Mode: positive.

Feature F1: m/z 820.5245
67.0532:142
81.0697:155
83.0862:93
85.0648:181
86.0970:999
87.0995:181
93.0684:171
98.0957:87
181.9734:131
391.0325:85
Small ions: 86.0970 C5H12N+, 85.0648 C5H9O+, 81.0697 C6H9+. Often a marker: 86.0970 (leucine or isoleucine immonium); isomers are possible. No formula scored well. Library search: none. tR 18.8 min.

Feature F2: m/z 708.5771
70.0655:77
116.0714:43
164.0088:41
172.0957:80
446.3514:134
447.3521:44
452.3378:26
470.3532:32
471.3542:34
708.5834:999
Small ions: 70.0655 C4H8N+. Often a marker: 70.0655 (proline immonium); isomers are possible. No formula scored well. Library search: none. tR 19.0 min.

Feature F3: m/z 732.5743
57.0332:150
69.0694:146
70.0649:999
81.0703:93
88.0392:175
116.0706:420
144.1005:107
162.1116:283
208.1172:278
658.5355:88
Small ions: 116.0706 C5H10NO2+, 88.0392 C3H6NO2+, 81.0703 C6H9+, 70.0649 C4H8N+, 69.0694 C5H9+, 57.0332 C3H5O+. Often a marker: 70.0649 (proline immonium); isomers are possible. No formula scored well. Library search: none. tR 19.1 min.

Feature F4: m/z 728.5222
55.0539:553 C4H7+
57.0693:327 C4H9+
67.0548:999 C5H7+
79.0543:492 C6H7+
81.0694:736 C6H9+
93.0691:910 C7H9+
95.0849:669 C7H11+
97.1000:279
121.1003:594 C9H13+
184.0718:369
Ion formula probably C40H75NO8P+. Estimated probability 0.76. tR 18.7 min.

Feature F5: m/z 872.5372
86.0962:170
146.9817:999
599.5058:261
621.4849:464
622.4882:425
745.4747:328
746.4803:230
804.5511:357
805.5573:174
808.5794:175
Small ions: 86.0962 C5H12N+. Often a marker: 86.0962 (leucine or isoleucine immonium); isomers are possible. No formula scored well. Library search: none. tR 18.6 min.

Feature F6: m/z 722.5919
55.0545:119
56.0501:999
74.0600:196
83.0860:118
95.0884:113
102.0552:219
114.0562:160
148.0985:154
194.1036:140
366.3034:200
Small ions: 102.0552 C4H8NO2+, 83.0860 C6H11+, 74.0600 C3H8NO+, 55.0545 C4H7+. No formula scored well. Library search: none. tR 19.3 min.

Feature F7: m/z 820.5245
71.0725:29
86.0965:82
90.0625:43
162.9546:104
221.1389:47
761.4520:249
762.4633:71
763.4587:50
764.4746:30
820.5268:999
Mass differences fit C3H9N to 761.4520. Small ions: 86.0965 C5H12N+. Often a marker: 86.0965 (leucine or isoleucine immonium); isomers are possible. No formula scored well. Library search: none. tR 18.7 min.

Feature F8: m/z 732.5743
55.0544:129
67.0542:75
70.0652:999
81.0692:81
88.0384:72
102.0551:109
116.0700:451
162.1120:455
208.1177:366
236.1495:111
Small ions: 116.0700 C5H10NO2+, 102.0551 C4H8NO2+, 70.0652 C4H8N+, 67.0542 C5H7+, 55.0544 C4H7+. Often a marker: 70.0652 (proline immonium); isomers are possible. No formula scored well. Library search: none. tR 19.2 min.

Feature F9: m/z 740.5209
55.0539:339 C4H7+
67.0537:999 C5H7+
71.0852:237 C5H11+
81.0697:552 C6H9+
86.0962:343 C5H12N+
91.0526:258
95.0849:592 C7H11+
109.1007:419 C8H13+
133.0995:260
184.0729:599 C5H15NO4P+
Ion C41H75NO8P+, likely [M+H]+ of C41H74NO8P; structure open. Likely class: Glycerophospholipids. Estimated probability 0.94. tR 18.6 min.

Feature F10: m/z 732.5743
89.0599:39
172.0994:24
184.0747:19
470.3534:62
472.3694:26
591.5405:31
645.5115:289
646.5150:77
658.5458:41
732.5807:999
Small ions: 89.0599 C4H9O2+. No formula scored well. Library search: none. tR 19.1 min.

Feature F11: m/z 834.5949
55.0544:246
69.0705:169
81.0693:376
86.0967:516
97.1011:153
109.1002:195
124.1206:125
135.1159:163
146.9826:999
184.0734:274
Small ions: 97.1011 C7H13+, 86.0967 C5H12N+, 55.0544 C4H7+. No formula scored well. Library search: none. tR 19.2 min.

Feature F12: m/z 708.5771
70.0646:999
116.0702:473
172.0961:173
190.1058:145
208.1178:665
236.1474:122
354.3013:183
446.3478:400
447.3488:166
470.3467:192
Small ions: 116.0702 C5H10NO2+, 70.0646 C4H8N+. Often a marker: 70.0646 (proline immonium); isomers are possible. No formula scored well. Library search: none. tR 19.0 min.

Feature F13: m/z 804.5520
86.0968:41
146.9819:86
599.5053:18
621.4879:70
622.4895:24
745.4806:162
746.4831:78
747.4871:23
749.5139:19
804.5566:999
Small ions: 86.0968 C5H12N+. No formula scored well. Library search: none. tR 19.1 min.

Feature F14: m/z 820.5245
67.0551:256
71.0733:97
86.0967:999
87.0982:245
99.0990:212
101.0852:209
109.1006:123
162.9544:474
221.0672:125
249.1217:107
Small ions: 86.0967 C5H12N+. No formula scored well. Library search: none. tR 18.7 min.

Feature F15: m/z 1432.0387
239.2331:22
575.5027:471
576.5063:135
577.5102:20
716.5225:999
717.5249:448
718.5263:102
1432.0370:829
Ion formula probably C78H149N2O16P2+. Another ion of the same compound would help confirm this. Much of the strong signal is not assigned to this ion. tR 19.3 min.

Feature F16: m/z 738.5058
55.0546:215 C4H7+
57.0703:277 C4H9+
67.0548:333 C5H7+
69.0703:438 C5H9+
81.0701:378 C6H9+
83.0862:304 C6H11+
95.0856:318 C7H11+
120.9667:999
164.0099:169
236.1508:349
Ion formula probably C39H74NNaO8P+. Estimated probability 0.75. tR 19.3 min.

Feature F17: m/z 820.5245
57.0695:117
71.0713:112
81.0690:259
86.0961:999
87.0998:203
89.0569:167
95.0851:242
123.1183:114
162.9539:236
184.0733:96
Small ions: 95.0851 C7H11+, 86.0961 C5H12N+, 57.0695 C4H9+. No formula scored well. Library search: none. tR 18.6 min.

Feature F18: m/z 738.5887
55.0541:286 C4H7+
56.0496:325 C3H6N+
67.0545:500 C5H7+
69.0701:871 C5H9+
81.0689:418
83.0860:461 C6H11+
95.0854:342 C7H11+
133.1003:299 C10H13+
276.2675:999
277.2710:522
Ion formula probably C43H80NO8+. Estimated probability 0.81. tR 18.8 min.

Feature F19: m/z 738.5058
120.9663:77
164.0083:485 C2H8NNaO4P+
276.2685:49 C19H34N+
558.5241:127 C37H68NO2+
597.4902:79
599.5054:214
600.5148:70
695.4659:75
696.4654:51
738.5082:999 precursor
Likely the lipid PE 34:2 (C39H74NO8P, [M+Na]+). This scan alone may not settle the call. Estimated probability 0.70. tR 19.2 min.

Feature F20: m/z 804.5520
67.0543:254 C5H7+
69.0699:107 C5H9+
81.0698:107 C6H9+
84.0869:128
86.0962:779 C5H12N+
93.0687:158
95.0850:272 C7H11+
107.0859:112 C8H11+
146.9808:999 C2H5NaO4P+
184.0742:217
Ion C44H80NNaO8P+, likely [M+Na]+ of C44H80NO8P; structure open. Likely class: Glycerophospholipids. Estimated probability 0.88. tR 19.4 min.

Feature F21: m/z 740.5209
67.0537:378 C5H7+
81.0694:832 C6H9+
83.0848:231 C6H11+
95.0862:281 C7H11+
97.1011:170 C7H13+
109.1011:346 C8H13+
153.1258:175
184.0731:999 C5H15NO4P+
599.5014:410 C39H67O4+
600.5093:296 C39H68O4+•
Ion formula probably C41H75NO8P+. Likely class: Glycerophospholipids. Estimated probability 0.75. tR 18.7 min.

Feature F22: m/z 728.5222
55.0543:844 C4H7+
67.0546:485 C5H7+
69.0698:467 C5H9+
79.0535:364 C6H7+
81.0703:999 C6H9+
83.0857:303 C6H11+
93.0691:352 C7H9+
95.0854:582 C7H11+
107.0859:219 C8H11+
184.0716:421
Ion formula probably C40H75NO8P+. Estimated probability 0.76. tR 18.6 min.

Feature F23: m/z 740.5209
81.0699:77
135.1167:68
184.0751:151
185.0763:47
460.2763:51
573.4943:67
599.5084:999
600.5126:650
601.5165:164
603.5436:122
The ion is C41H75NO8P+. tR 18.8 min.

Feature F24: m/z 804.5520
86.0962:522 C5H12N+
121.1003:75 C9H13+
146.9810:999 C2H5NaO4P+
184.0730:392
600.5096:111
621.4866:318
622.4878:285
623.4963:104
625.5154:156
746.4775:73
Ion C44H80NNaO8P+, likely [M+Na]+ of C44H80NO8P; structure open. Estimated probability 0.89. tR 19.4 min.

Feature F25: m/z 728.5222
55.0554:155
65.0384:137 C5H5+
67.0543:999 C5H7+
69.0709:211 C5H9+
71.0861:157 C5H11+
81.0708:548 C6H9+
95.0847:318 C7H11+
109.1004:161 C8H13+
123.1172:195 C9H15+
184.0734:421 C5H15NO4P+
Ion formula probably C40H75NO8P+. Estimated probability 0.76. tR 18.7 min.

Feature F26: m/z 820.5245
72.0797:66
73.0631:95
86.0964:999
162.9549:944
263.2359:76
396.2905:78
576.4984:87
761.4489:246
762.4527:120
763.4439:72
Mass differences fit C3H9N to 761.4489. Small ions: 86.0964 C5H12N+. Often a marker: 86.0964 (leucine or isoleucine immonium); isomers are possible. No formula scored well. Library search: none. tR 18.7 min.

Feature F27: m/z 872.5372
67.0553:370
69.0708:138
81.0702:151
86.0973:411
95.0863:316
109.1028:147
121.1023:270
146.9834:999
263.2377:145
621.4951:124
Small ions: 81.0702 C6H9+. No formula scored well. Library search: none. tR 18.7 min.

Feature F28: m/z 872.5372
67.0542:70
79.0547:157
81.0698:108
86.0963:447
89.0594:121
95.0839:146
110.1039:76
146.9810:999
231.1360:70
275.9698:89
Small ions: 89.0594 C4H9O2+, 86.0963 C5H12N+, 81.0698 C6H9+, 79.0547 C6H7+, 67.0542 C5H7+. Often a marker: 86.0963 (leucine or isoleucine immonium); isomers are possible. No formula scored well. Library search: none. tR 18.6 min.

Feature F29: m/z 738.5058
120.9658:77
164.0087:335 C2H8NNaO4P+
575.5067:34
597.4883:76
598.4900:44
599.5048:162
600.5095:47
695.4664:133
696.4679:74
738.5083:999 precursor
Likely the lipid PE 34:2 (C39H74NO8P, [M+Na]+). This scan alone may not settle the call. Estimated probability 0.70. tR 19.3 min.

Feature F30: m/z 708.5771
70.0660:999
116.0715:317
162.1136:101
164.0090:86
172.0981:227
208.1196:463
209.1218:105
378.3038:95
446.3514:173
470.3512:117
No formula scored well. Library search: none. tR 19.0 min.

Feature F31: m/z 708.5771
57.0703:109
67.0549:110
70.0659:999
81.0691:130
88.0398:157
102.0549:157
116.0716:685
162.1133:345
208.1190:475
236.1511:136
Small ions: 102.0549 C4H8NO2+, 88.0398 C3H6NO2+, 57.0703 C4H9+. No formula scored well. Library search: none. tR 19.0 min.

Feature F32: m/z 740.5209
67.0546:999 C5H7+
69.0708:654 C5H9+
79.0545:368 C6H7+
81.0690:773 C6H9+
83.0846:443 C6H11+
86.0962:398 C5H12N+
95.0853:481 C7H11+
109.1013:392 C8H13+
119.0855:309 C9H11+
184.0727:841 C5H15NO4P+
Ion formula probably C41H75NO8P+. Estimated probability 0.79. tR 18.7 min.

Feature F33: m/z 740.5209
67.0543:690 C5H7+
69.0692:344 C5H9+
81.0699:691 C6H9+
93.0686:503
95.0844:999
109.1001:827
184.0724:807 C5H15NO4P+
599.5026:871 C39H67O4+
600.5033:492
657.5099:257
The ion is C41H75NO8P+. Estimated probability 0.96. tR 18.5 min.

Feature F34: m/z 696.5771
56.0497:999
102.0551:314
114.0548:155
148.0975:329
158.0816:487 C7H12NO3+
194.1026:739 C7H16NO5+
340.2876:262
341.2881:151
366.3019:453
367.3052:187
Ion formula probably C41H78NO7+. Estimated probability 0.58. tR 18.9 min.

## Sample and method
Organism: Tolypocladium inflatum
Instrument: 6545 Q-TOF LC/MS
Preparation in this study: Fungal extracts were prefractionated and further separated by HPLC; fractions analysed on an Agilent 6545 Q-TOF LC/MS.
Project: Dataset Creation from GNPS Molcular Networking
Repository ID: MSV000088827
